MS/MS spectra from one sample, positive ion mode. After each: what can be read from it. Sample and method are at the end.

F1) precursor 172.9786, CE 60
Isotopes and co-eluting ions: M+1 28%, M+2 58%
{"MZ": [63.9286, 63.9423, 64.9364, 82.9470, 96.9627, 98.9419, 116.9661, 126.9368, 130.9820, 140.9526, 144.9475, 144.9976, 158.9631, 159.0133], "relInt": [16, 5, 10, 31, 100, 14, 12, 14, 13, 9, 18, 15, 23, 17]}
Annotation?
Likely inorganic or metal-containing ion. (p = 0.80). Retention 6.4 min.

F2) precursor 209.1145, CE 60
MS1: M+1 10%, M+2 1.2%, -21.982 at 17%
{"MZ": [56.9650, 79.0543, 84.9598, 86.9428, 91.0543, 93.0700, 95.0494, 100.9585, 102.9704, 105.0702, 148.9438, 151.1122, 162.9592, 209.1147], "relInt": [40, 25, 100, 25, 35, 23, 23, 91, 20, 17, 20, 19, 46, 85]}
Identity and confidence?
Ion formula probably C10H18NaO3+. Retention 6.4 min.

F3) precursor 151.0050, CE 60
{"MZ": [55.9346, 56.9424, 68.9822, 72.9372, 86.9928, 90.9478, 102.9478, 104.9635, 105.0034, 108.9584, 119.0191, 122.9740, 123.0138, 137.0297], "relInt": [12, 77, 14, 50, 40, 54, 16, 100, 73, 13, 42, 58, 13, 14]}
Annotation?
Likely inorganic or metal-containing ion. (p = 0.80) The spectrum may be mixed. Retention 6.4 min.

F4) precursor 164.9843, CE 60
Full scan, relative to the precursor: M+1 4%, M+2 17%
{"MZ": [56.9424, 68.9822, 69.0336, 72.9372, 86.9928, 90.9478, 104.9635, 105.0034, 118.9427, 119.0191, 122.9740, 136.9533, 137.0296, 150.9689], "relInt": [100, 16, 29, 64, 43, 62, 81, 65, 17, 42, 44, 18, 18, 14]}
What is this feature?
Likely inorganic or metal-containing ion. (p = 0.80). Retention 6.4 min.

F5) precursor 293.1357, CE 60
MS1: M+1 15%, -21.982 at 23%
{"MZ": [56.9650, 61.0285, 69.0336, 84.9599, 85.0285, 99.0440, 105.0699, 123.0808, 128.9538, 193.0833, 233.1157, 235.0946, 235.1306, 293.1369], "relInt": [2, 2, 4, 2, 5, 2, 2, 3, 3, 2, 3, 23, 10, 100], "label": ["", "C2H5O2+", "C4H5O+", "", "C4H5O2+", "C5H7O2+ loss of C9H15NaO3", "C8H9+ loss of C6H13NaO5", "C8H11O+ loss of C6H11NaO4", "", "C9H14NaO3+ loss of C5H8O2", "C12H18NaO3+ loss of C2H4O2", "C11H16NaO4+ loss of C3H6O", "C12H20NaO3+ loss of C2H2O2", "C14H22NaO5+ precursor"]}
Annotation?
Ion formula probably C14H22NaO5+. (p = 0.70). Retention 6.5 min.

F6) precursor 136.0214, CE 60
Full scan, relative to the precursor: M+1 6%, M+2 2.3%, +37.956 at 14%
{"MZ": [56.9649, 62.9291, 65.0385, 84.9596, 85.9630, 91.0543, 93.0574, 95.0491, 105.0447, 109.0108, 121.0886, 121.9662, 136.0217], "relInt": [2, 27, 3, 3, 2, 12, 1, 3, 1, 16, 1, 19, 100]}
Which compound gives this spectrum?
Ion formula probably C7H6NS+. Retention 6.5 min.

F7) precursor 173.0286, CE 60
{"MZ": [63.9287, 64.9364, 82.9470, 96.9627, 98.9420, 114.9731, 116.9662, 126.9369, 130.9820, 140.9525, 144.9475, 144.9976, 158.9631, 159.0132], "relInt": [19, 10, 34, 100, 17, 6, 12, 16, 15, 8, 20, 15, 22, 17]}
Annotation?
Likely inorganic or metal-containing ion. (p = 0.80) The spectrum may be mixed. Retention 6.5 min.

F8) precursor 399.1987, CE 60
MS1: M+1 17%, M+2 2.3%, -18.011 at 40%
{"MZ": [101.0599, 104.9380, 114.0908, 123.0415, 123.0806, 193.0838, 212.2594, 237.1461, 255.1586, 311.2185, 328.8038, 399.1987], "relInt": [1, 1, 1, 1, 1, 1, 1, 1, 1, 1, 1, 100], "label": ["C5H9O2+", "", "", "C5H8NaO2+", "C8H11O+", "C9H14NaO3+", "", "C12H22NaO3+ loss of C6H10O5", "C14H23O4+ loss of C4H9NaO4", "", "", "C18H32NaO8+ precursor"]}
Best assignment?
Ion formula probably C18H32NaO8+. (p = 0.82). Retention 6.5 min.

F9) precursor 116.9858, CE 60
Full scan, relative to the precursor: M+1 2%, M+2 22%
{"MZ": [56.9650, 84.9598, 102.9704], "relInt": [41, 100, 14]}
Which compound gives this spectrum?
Likely inorganic or metal-containing ion. (p = 0.80). Retention 6.5 min.

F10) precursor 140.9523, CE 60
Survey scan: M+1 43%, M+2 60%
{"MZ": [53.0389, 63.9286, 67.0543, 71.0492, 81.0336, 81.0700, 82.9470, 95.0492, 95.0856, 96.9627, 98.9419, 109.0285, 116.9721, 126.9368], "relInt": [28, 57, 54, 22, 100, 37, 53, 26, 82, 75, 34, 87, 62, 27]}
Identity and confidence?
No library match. No confident formula. Neutral losses: C2H2O to 98.9419, CO2 to 96.9627. Retention 6.5 min.

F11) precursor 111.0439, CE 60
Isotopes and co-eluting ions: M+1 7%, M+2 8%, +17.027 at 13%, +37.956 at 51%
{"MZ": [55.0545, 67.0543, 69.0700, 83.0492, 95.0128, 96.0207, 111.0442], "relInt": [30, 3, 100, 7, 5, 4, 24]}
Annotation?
Ion formula probably C6H7O2+. Much of the strong signal is not assigned to this ion. Retention 6.6 min.

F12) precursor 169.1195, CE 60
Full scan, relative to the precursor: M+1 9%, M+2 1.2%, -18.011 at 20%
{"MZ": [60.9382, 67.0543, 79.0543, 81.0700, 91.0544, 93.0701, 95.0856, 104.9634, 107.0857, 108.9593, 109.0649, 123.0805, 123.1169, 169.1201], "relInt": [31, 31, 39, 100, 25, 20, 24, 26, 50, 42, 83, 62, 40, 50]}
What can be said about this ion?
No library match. No confident formula. Low-mass fragments fit 123.0805 C8H11O+, 109.0649 C7H9O+, 95.0856 C7H11+, 93.0701 C7H9+. Retention 6.6 min.

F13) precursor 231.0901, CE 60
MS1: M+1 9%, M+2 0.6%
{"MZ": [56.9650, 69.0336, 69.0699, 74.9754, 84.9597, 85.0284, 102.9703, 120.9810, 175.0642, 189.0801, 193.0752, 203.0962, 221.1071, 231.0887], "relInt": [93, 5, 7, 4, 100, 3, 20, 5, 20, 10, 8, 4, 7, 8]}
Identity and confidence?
Reads as calcium adduct ion (CaC9H19O4+). (p = 0.67). Retention 6.6 min.

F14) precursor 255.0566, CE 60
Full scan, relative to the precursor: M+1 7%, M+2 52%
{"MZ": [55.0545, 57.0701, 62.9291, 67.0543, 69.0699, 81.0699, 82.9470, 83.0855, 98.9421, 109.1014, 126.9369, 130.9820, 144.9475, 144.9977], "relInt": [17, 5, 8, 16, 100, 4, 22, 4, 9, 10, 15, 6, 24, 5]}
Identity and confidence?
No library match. Candidate ion formulas, none certain: C16H12ClO+ (48% of fragment height); C8H16ClN2O3S+ (66% of fragment height). Low-mass fragments fit 55.0545 C4H7+. Retention 6.6 min.

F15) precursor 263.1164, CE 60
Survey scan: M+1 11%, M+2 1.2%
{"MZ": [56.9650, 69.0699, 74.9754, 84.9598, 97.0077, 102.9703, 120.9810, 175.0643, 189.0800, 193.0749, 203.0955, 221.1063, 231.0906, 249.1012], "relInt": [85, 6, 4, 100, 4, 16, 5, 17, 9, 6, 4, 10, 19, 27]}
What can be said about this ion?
Reads as calcium adduct ion (CaC10H23O5+). (p = 0.82). Retention 6.6 min.

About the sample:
MS platform: Thermo Q Exactive Orbitrap
Run type: pooled QC
Method: positive mode, data-dependent top5 MS2
Sample metadata: chromatography: Reversed phase; ACQUITY UPLC BEH C18 (100 x 2.1mm,1.7um); material: Plant
Data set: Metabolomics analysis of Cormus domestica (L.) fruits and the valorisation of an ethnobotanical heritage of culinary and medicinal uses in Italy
